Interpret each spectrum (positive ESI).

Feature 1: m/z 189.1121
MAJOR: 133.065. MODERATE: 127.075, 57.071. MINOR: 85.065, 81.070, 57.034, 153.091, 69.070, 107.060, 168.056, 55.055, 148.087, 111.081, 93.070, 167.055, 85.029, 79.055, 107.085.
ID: The ion is C9H17O4+. Retention time: 6.0 min.
Peak formulas, by exact mass: 153.091: C9H13O2+ loss of 2 H2O; 127.075: C7H11O2+ loss of C2H6O2; 111.081: C7H11O+ loss of C2H6O3; 93.070: C7H9+ loss of C2H8O4; 85.065: C5H9O+; 85.029: C4H5O2+; 81.070: C6H9+; 69.070: C5H9+; 57.071: C4H9+; 57.034: C3H5O+; 55.055: C4H7+

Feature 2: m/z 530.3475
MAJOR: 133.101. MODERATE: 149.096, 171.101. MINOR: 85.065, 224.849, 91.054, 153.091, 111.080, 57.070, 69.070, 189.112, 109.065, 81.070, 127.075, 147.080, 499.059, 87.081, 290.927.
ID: Ion C31H48NO6+, likely [M+NH4]+ of C31H44O6; structure open. Retention time: 6.0 min.
Peak formulas, by exact mass: 189.112: C9H17O4+; 153.091: C9H13O2+; 149.096: C10H13O+; 147.080: C10H11O+; 133.101: C10H13+; 127.075: C7H11O2+; 111.080: C7H11O+; 109.065: C7H9O+; 91.054: C7H7+; 87.081: C5H11O+; 85.065: C5H9O+; 81.070: C6H9+; 69.070: C5H9+; 57.070: C4H9+

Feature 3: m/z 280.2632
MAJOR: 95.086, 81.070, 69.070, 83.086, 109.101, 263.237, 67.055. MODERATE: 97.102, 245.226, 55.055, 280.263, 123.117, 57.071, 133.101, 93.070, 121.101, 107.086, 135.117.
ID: A weak lead: FA 18:2 amide, C18H33NO, [M+H]+. Retention time: 6.0 min.
Peak formulas, by exact mass: 280.263: precursor; 263.237: C18H31O+ loss of NH3; 245.226: C18H29+ loss of H2O + NH3; 135.117: C10H15+; 133.101: C10H13+; 123.117: C9H15+; 121.101: C9H13+; 109.101: C8H13+; 107.086: C8H11+; 97.102: C7H13+; 95.086: C7H11+; 93.070: C7H9+; 83.086: C6H11+; 81.070: C6H9+; 69.070: C5H9+; 67.055: C5H7+; 57.071: C4H9+; 55.055: C4H7+

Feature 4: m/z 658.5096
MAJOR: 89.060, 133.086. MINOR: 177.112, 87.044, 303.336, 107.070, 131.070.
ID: Ion C33H72NO11+, likely [M+NH4]+ of C33H68O11; structure open. Retention time: 6.0 min.
Peak formulas, by exact mass: 177.112: C8H17O4+; 133.086: C6H13O3+; 89.060: C4H9O2+; 87.044: C4H7O2+
Ranked candidates for C33H68O11 [M+NH4]+: C13-Alcohol-10-ethoxylate, CCCCCCCCCCCCCOCCOCCOCCOCCOCCOCCOCCOCCOCCOCCO, p=0.23; CCCCCCCCCCCC(C)OCCOCCOCCOCCOCCOCCOCCOCCOCCOCCO, p=0.20; CC(C)CCCCCCCCCCOCCOCCOCCOCCOCCOCCOCCOCCOCCOCCO, p=0.05; not listed, p=0.52

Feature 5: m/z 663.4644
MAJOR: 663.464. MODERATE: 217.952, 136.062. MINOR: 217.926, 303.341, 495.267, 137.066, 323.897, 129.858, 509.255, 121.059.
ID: The ion is C33H68NaO11+. This ion alone may not settle the call. Retention time: 6.0 min.

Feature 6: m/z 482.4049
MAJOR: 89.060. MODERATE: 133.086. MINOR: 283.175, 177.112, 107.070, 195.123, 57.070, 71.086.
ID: Ion C25H56NO7+, likely [M+NH4]+ of C25H52O7; structure open. Retention time: 6.0 min.
Peak formulas, by exact mass: 283.175: C12H27O7+
Ranked candidates for C25H52O7 [M+NH4]+: CCCCCCCCCCCCCOCCOCCOCCOCCOCCOCCO, p=0.27; CCCCCCCCCCCC(C)OCCOCCOCCOCCOCCOCCO (in silico), p=0.08; not listed, p=0.65

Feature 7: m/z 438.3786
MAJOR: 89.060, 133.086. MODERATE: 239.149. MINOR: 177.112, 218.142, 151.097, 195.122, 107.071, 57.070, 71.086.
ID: Ion C23H52NO6+, likely [M+NH4]+ of C23H48O6; structure open. Retention time: 6.1 min.
Peak formulas, by exact mass: 239.149: C10H23O6+; 151.097: C6H15O4+
Ranked candidates for C23H48O6 [M+NH4]+: 2-[2-[2-[2-(2-tridecoxyethoxy)ethoxy]ethoxy]ethoxy]ethanol, CCCCCCCCCCCCCOCCOCCOCCOCCOCCO, p=0.20; CCCCCCCCCCCC(C)OCCOCCOCCOCCOCCO (in silico), p=0.11; not listed, p=0.69

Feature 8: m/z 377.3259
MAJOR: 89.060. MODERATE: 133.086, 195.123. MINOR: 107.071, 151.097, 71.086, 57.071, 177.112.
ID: [M+H]+ of C21H44O5; a weak lead is 2-[2-[2-(2-tridecoxyethoxy)ethoxy]ethoxy]ethanol, CCCCCCCCCCCCCOCCOCCOCCOCCO or something close to it. Retention time: 6.1 min.
Peak formulas, by exact mass: 195.123: C8H19O5+; 151.097: C6H15O4+; 107.071: C4H11O3+
Ranked candidates for C21H44O5 [M+H]+: 2-[2-[2-(2-tridecoxyethoxy)ethoxy]ethoxy]ethanol, CCCCCCCCCCCCCOCCOCCOCCOCCO, p=0.57; not listed, p=0.43

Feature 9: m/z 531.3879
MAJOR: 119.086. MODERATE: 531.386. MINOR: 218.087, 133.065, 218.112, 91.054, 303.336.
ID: Ion C27H56NaO8+, likely [M+Na]+ of C27H56O8; structure open. This ion alone may not settle the call. Retention time: 6.1 min.
Peak formulas, by exact mass: 531.386: precursor; 133.065: C9H9O+; 119.086: C9H11+

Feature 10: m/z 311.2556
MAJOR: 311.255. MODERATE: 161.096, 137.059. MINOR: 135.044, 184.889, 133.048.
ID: The ion is C17H36NaO3+. This ion alone may not settle the call. Retention time: 6.1 min.

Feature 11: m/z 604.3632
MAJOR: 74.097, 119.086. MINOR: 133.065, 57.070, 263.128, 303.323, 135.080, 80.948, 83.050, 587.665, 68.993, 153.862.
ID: Ranked ion formulas (unconfirmed): C37H50NO6+ (score 0.74, explains 71%). Under C37H50NO6+: assigned ions: 263.128 C15H19O4+, 133.065 C9H9O+, 119.086 C9H11+, 74.097 C4H12N+, 57.070 C4H9+. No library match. Retention time: 6.2 min.

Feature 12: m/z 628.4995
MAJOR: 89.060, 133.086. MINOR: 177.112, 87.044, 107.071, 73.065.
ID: [M+NH4]+ of C32H66O10; a weak lead is CCCCCCCCCCCCCCOCCOCCOCCOCCOCCOCCOCCOCCOCCO or something close to it. Class: Organooxygen compounds. Retention time: 6.2 min.
Peak formulas, by exact mass: 177.112: C8H17O4+; 133.086: C6H13O3+; 89.060: C4H9O2+; 87.044: C4H7O2+
Ranked candidates for C32H66O10 [M+NH4]+: CCCCCCCCCCCCCCOCCOCCOCCOCCOCCOCCOCCOCCOCCO, p=0.66; not listed, p=0.34

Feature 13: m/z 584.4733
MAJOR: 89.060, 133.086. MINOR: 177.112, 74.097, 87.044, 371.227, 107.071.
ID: [M+NH4]+ of C30H62O9; a weak lead is CCCCCCCCCCCCCCOCCOCCOCCOCCOCCOCCOCCOCCO or something close to it. Class: Organooxygen compounds. Retention time: 6.2 min.
Peak formulas, by exact mass: 177.112: C8H17O4+; 133.086: C6H13O3+; 89.060: C4H9O2+; 87.044: C4H7O2+
Ranked candidates for C30H62O9 [M+NH4]+: CCCCCCCCCCCCCCOCCOCCOCCOCCOCCOCCOCCOCCO, p=0.60; not listed, p=0.40

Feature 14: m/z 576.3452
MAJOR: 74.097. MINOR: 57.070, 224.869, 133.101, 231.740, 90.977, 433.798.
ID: Small ions: 133.101 C10H13+, 74.097 C4H12N+, 57.070 C4H9+. Formula: undetermined. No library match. Retention time: 6.2 min.

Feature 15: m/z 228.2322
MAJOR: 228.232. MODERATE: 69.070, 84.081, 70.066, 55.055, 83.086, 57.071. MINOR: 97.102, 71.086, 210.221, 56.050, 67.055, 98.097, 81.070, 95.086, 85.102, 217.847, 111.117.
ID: Ion C14H30NO+, likely [M+H]+ of C14H29NO; structure open. Retention time: 6.2 min.
Peak formulas, by exact mass: 228.232: precursor; 210.221: C14H28N+ loss of H2O; 111.117: C8H15+; 98.097: C6H12N+; 97.102: C7H13+; 95.086: C7H11+; 85.102: C6H13+; 84.081: C5H10N+; 83.086: C6H11+; 81.070: C6H9+; 71.086: C5H11+; 70.066: C4H8N+; 69.070: C5H9+; 67.055: C5H7+; 57.071: C4H9+; 56.050: C3H6N+; 55.055: C4H7+

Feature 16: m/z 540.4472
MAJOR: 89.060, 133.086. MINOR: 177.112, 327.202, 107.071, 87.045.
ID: [M+NH4]+ of C28H58O8; a weak lead is CCCCCCCCCCCCCCOCCOCCOCCOCCOCCOCCOCCO or something close to it. Retention time: 6.2 min.
Peak formulas, by exact mass: 327.202: C14H31O8+
Ranked candidates for C28H58O8 [M+NH4]+: CCCCCCCCCCCCCCOCCOCCOCCOCCOCCOCCOCCO, p=0.60; not listed, p=0.40

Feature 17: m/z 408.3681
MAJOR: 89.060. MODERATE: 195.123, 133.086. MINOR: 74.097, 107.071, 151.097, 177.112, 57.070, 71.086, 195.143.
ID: [M+NH4]+ of C22H46O5; a weak lead is 2-[2-[2-(2-tetradecoxyethoxy)ethoxy]ethoxy]ethanol, CCCCCCCCCCCCCCOCCOCCOCCOCCO or something close to it. Retention time: 6.2 min.
Peak formulas, by exact mass: 195.123: C8H19O5+; 151.097: C6H15O4+; 107.071: C4H11O3+; 57.070: C4H9+
Ranked candidates for C22H46O5 [M+NH4]+: 2-[2-[2-(2-tetradecoxyethoxy)ethoxy]ethoxy]ethanol, CCCCCCCCCCCCCCOCCOCCOCCOCCO, p=0.65; not listed, p=0.35

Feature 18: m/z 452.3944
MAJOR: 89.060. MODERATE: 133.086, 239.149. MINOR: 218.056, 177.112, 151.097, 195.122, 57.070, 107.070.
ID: [M+NH4]+ of C24H50O6; probably CCCCCCCCCCCCCCOCCOCCOCCOCCOCCO or a near isomer. Retention time: 6.2 min.
Peak formulas, by exact mass: 239.149: C10H23O6+; 151.097: C6H15O4+
Ranked candidates for C24H50O6 [M+NH4]+: CCCCCCCCCCCCCCOCCOCCOCCOCCOCCO, p=0.74; not listed, p=0.26

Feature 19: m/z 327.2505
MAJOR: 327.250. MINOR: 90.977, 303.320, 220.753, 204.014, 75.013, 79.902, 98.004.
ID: The ion is C17H36NaO4+. This ion alone may not settle the call. Retention time: 6.2 min.

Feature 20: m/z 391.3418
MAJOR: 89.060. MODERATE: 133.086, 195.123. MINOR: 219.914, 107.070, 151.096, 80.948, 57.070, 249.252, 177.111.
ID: [M+H]+ of C22H46O5; probably 2-[2-[2-(2-tetradecoxyethoxy)ethoxy]ethoxy]ethanol, CCCCCCCCCCCCCCOCCOCCOCCOCCO or a near isomer. Retention time: 6.2 min.
Peak formulas, by exact mass: 195.123: C8H19O5+; 151.096: C6H15O4+; 107.070: C4H11O3+
Ranked candidates for C22H46O5 [M+H]+: 2-[2-[2-(2-tetradecoxyethoxy)ethoxy]ethoxy]ethanol, CCCCCCCCCCCCCCOCCOCCOCCOCCO, p=0.72; not listed, p=0.28

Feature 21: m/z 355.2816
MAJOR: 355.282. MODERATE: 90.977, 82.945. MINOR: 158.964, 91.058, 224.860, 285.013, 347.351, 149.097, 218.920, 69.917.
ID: The ion is C19H40NaO4+. This ion alone may not settle the call. Retention time: 6.2 min.

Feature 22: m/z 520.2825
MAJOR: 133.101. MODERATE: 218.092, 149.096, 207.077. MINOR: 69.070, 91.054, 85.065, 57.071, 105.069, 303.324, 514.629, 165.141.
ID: Small ions: 149.096 C10H13O+, 133.101 C10H13+, 91.054 C7H7+, 85.065 C5H9O+, 69.070 C5H9+. Formula: undetermined. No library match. Retention time: 6.2 min.

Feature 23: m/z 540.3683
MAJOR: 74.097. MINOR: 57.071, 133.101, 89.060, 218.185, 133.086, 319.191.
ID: Best ion formula, uncertain: C33H50NO5+. The call may need more than this one scan. Retention time: 6.2 min.
Peak formulas, by exact mass: 133.101: C10H13+; 74.097: C4H12N+; 57.071: C4H9+
Ranked candidates for C33H49NO5 [M+H]+: Phe-DCA, CC(CCC(=O)NC(Cc1ccccc1)C(=O)O)C1CCC2C3CCC4CC(O)CCC4(C)C3CC(O)C12C, p=0.14; not listed, p=0.86

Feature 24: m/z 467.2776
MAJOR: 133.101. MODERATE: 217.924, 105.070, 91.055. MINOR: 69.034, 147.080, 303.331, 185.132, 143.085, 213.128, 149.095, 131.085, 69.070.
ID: Best ion formula, uncertain: C29H39O5+. Retention time: 6.2 min.
Peak formulas, by exact mass: 147.080: C10H11O+; 133.101: C10H13+; 105.070: C8H9+; 91.055: C7H7+; 69.034: C4H5O+
Ranked candidates for C29H40O6 [M+H-H2O]+: CCCc1ccc(C2OC(C(O)CO)C3OC(c4ccc(CCC)cc4)OC(CCC)C3O2)cc1, p=0.23; not listed, p=0.77

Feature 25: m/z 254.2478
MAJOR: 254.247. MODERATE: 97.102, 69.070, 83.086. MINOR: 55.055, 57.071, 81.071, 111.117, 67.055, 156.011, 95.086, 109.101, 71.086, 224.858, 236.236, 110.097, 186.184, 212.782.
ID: Ion C16H32NO+, likely [M+H]+ of C16H31NO; structure open. Retention time: 6.3 min.
Peak formulas, by exact mass: 254.247: precursor; 111.117: C8H15+; 110.097: C7H12N+; 109.101: C8H13+; 97.102: C7H13+; 95.086: C7H11+; 83.086: C6H11+; 81.071: C6H9+; 71.086: C5H11+; 69.070: C5H9+; 67.055: C5H7+; 57.071: C4H9+; 55.055: C4H7+
Ranked candidates for C16H31NO [M+H]+: nitrosocyclohexadecane, O=NC1CCCCCCCCCCCCCCC1, p=0.11; CCCCCCCCCCCCCC=CCN=O (in silico), p=0.06; not listed, p=0.83

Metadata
Organism or sample type: Escherichia coli
Instrument: Q Exactive HF
Preparation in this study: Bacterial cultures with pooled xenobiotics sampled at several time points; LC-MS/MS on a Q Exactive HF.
Method: Q Exactive HF
Time: time point 6
Treatment: control (no xenobiotics)
Dataset: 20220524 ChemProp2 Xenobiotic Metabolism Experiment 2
